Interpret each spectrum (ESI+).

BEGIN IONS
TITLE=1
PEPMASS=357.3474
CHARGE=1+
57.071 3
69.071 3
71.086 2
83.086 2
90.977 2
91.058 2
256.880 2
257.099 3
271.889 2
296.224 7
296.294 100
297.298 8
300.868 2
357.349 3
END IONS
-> Ion formula probably C21H45N2O2+. Observed at 2376 s.

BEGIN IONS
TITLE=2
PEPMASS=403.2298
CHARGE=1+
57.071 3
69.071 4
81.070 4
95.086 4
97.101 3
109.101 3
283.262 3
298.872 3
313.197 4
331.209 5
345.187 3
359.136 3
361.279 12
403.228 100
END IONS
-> Fragments with one fitting formula: 109.101 C8H13+, 97.101 C7H13+, 95.086 C7H11+, 81.070 C6H9+, 69.071 C5H9+. Observed at 2377 s.

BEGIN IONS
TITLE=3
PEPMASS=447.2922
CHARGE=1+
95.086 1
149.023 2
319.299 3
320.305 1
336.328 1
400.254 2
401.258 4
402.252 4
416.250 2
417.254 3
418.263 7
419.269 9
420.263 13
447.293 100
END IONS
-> Ion formula probably C21H44NaO8+. This ion alone may not settle the call. Observed at 2374 s.

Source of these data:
Sample origin: Bathymodiolus childressi
Mass spectrometer: Q Exactive
Preparation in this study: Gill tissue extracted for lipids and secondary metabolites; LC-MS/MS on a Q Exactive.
Material: gill tissue
Title: Bathymodiolus comp
MassIVE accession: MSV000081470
